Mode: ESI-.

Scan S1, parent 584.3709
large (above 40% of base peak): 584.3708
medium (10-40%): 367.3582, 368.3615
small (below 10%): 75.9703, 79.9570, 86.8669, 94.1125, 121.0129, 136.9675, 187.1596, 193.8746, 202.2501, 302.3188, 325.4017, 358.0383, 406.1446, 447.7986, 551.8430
Tentative composition C32H55O7S-. The selected precursor is its M+1 isotope peak. RT = 591 s Energy setting: 30.

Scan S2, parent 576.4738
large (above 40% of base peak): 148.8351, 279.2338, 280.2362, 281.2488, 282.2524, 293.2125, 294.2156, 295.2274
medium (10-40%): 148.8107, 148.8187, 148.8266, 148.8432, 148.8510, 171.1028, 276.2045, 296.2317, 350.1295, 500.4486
Composition C36H63O5-; not identified further. The selected precursor is its M+1 isotope peak. RT = 591 s Energy setting: 30.

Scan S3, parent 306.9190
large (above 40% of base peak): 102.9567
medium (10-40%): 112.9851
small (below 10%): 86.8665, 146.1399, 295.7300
Reads as inorganic or metal-containing ion. RT = 590 s Energy setting: 30.

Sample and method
Sample origin: Helicoverpa armigera
MS platform: Thermo Fusion Tribrid Orbitrap
Time: late response (48 h)
Method: negative mode
Material: whole larvae
Treatment: artificial diet (control)
Medium: artificial diet
Sample metadata: sample source: Late
Project: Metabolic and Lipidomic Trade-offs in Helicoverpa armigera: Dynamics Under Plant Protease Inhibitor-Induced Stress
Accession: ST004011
